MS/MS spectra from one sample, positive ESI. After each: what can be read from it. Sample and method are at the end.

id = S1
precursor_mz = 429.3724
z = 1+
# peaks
397.3469, 44 [C28H45O+];
379.3416, 25;
320.6830, 20;
196.0606, 20;
165.0912, 88 [C10H13O2+];
159.1167, 22 [C12H15+];
157.1022, 23 [C12H13+];
145.1008, 25 [C11H13+];
131.0859, 23 [C10H11+];
129.0696, 24 [C10H9+];
121.1010, 24 [C9H13+];
119.0861, 62 [C9H11+];
105.0702, 100 [C8H9+];
95.0857, 67 [C7H11+];
93.0705, 34 [C7H9+];
91.0541, 30 [C7H7+];
81.0704, 85 [C6H9+];
79.0549, 23 [C6H7+];
76.0477, 17;
69.0707, 36 [C5H9+];
67.0551, 30 [C5H7+];
57.0708, 37 [C4H9+];
55.0551, 81 [C4H7+]
Call: C29H49O2+; most likely C29H48O2 as [M+H]+. No structure assigned. Likely class: Steroids and steroid derivatives. Estimated probability 0.79. Retention time: 12.8 min. CE 60.
Candidates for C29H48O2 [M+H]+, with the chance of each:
0.12 CCC(CCC(C)C1CCC2C3C(=O)C=C4CC(O)CCC4(C)C3CCC12C)C(C)C
0.08 CCC(CCC(C)C1CCC2C3C(C=O)=C4CC(O)CCC4(C)C3CCC12C)C(C)C
0.80 none of these

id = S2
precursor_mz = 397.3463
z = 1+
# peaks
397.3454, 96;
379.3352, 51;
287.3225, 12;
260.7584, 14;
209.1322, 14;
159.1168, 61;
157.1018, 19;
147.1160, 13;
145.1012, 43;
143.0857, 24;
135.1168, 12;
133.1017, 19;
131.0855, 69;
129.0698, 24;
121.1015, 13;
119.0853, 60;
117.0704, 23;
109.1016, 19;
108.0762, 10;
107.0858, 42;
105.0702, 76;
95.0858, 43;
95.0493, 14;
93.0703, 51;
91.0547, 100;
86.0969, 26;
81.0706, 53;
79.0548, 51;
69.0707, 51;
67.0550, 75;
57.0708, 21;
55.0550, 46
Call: Low-mass fragments fit 157.1018 C12H13+, 143.0857 C11H11+, 133.1017 C10H13+, 121.1015 C9H13+, 117.0704 C9H9+, 109.1016 C8H13+, 107.0858 C8H11+, 105.0702 C8H9+, 95.0858 C7H11+, 95.0493 C6H7O+, 93.0703 C7H9+, 91.0547 C7H7+, 86.0969 C5H12N+, 81.0706 C6H9+, 79.0548 C6H7+, 69.0707 C5H9+. Possible markers: 91.0547 (benzyl or tropylium), 86.0969 (leucine or isoleucine immonium). No confident formula. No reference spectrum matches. Retention time: 12.8 min. CE 60.

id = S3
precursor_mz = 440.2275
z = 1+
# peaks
426.9364, 12;
394.2212, 35;
319.8674, 9;
232.1333, 22 [C14H18NO2+];
186.1279, 37 [C13H16N+];
146.0967, 14 [C10H12N+];
144.0808, 13 [C10H10N+];
132.0809, 10 [C9H10N+];
115.0548, 9 [C9H7+];
114.9694, 8;
110.0563, 9;
89.0391, 14 [C7H5+];
87.0446, 86 [C4H7O2+];
79.0548, 12 [C6H7+];
59.0500, 100 [C3H7O+]
Call: Ion formula probably C22H34NO8+. Estimated probability 0.79. Retention time: 12.8 min. CE 60.

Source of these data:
Organism: Rattus norvegicus
MS platform: Thermo Q Exactive Orbitrap
Preparation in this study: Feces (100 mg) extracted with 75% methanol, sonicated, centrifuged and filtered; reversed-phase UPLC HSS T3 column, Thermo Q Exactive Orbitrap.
Time: 2 weeks
Dose: 100 mg/kg body weight
Material: feces
Health: CCl4-induced liver fibrosis
This injection: chromatography: Reversed phase; ACQUITY UPLC HSS T3 (100 x 2.1mm, 1.8um)
Study: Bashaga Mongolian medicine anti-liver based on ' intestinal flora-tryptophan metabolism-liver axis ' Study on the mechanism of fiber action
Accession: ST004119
